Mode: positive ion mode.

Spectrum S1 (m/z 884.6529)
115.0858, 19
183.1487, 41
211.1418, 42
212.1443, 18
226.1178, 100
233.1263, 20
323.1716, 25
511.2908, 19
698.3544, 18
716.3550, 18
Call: Low-mass fragments fit 115.0858 C5H11N2O+. Eluted at 5.1 min.

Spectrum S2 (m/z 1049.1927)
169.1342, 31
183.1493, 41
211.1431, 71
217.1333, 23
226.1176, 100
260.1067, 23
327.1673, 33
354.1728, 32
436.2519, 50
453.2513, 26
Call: Low-mass fragments fit 169.1342 C9H17N2O+. Eluted at 5.3 min.

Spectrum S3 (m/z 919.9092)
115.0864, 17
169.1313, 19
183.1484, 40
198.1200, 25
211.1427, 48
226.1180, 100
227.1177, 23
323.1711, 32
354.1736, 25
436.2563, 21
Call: Low-mass fragments fit 115.0864 C5H11N2O+. Eluted at 5.2 min.

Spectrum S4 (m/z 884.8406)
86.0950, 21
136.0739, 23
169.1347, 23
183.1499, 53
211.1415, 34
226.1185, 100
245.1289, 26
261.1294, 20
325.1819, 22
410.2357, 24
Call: No confident match or formula. Eluted at 5.1 min.

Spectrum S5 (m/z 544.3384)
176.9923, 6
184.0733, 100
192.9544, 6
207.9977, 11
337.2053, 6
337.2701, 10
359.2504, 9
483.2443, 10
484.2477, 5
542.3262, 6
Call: Ion formula probably C28H51NO7P+. Likely class: Glycerophospholipids. Eluted at 6.3 min.

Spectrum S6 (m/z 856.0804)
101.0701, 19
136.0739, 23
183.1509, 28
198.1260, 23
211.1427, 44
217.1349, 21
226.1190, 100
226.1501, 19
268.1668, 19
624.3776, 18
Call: Low-mass fragments fit 101.0701 C4H9N2O+. Eluted at 5.0 min.

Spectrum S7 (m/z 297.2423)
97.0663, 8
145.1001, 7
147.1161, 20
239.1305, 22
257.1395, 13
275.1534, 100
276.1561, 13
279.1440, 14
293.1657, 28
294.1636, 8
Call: The ion is C18H33O3+. This scan alone may not settle the call. Much of the strong signal is not assigned to this ion. Eluted at 7.0 min.

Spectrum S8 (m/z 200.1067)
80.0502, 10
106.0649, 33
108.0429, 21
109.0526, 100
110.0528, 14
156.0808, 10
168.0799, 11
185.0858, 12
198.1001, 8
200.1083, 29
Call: Neutral losses: CH4O to 168.0799. C13H14NO+; most likely C13H13NO as [M+H]+. No structure assigned. Likely class: Benzene and substituted derivatives. This scan alone may not settle the call. Eluted at 5.1 min.
Ranked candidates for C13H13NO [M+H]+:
4-(2-methylanilino)phenol, Cc1ccccc1Nc1ccc(O)cc1 (0.19)
not listed (0.81)

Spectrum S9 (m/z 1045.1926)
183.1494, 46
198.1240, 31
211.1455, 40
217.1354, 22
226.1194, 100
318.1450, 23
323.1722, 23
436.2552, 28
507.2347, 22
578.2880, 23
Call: No annotation. Eluted at 5.0 min.

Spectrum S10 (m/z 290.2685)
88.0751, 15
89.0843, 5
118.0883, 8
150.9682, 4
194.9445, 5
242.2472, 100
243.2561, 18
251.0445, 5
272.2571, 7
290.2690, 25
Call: The ion is C16H36NO3+. This scan alone may not settle the call. Eluted at 5.4 min.
Ranked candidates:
16-hydroxypalmitic acid, O=C(O)CCCCCCCCCCCCCCCO as [M+NH4]+ (0.06)
N,N-bis(2-hydroxyethyl)dodecan-1-amine oxide, CCCCCCCCCCCC[N+]([O-])(CCO)CCO as [M+H]+ (0.04)
hydroxyhexadecanoate, CCCCCCCCCCCCCCC(O)C(=O)O as [M+NH4]+ (0.03)
not listed (0.87)

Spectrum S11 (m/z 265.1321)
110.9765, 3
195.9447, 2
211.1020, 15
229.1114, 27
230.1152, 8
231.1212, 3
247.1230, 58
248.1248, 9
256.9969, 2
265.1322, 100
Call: Ion formula probably C17H17N2O+. This scan alone may not settle the call. Eluted at 6.1 min.

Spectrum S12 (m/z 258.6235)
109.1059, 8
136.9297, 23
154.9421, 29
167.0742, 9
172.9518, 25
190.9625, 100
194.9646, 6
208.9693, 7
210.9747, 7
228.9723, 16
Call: Reads as inorganic or metal-containing ion. Eluted at 6.2 min.

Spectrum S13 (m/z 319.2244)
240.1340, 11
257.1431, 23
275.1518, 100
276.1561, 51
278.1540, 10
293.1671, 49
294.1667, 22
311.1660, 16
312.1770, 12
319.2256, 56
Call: The ion is C18H32NaO3+. This ion alone may not settle the call. Much of the strong signal is not assigned to this ion. Eluted at 7.0 min.

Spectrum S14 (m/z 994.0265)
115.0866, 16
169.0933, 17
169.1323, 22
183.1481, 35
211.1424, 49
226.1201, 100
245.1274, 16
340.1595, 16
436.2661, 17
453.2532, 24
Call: Low-mass fragments fit 115.0866 C5H11N2O+. Eluted at 5.3 min.

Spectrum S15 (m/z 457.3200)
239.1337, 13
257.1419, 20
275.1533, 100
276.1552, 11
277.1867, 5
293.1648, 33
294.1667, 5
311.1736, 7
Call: Ranked ion formulas (unconfirmed): C23H45N4O3S+ (score 0.09, explains 73%). Eluted at 7.0 min.

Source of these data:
Organism: Homo sapiens
Mass spectrometer: maXis
Method: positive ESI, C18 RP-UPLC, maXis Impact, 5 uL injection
Material: breast milk
Extract: methanol-water (4:1)
Clinical group: healthy
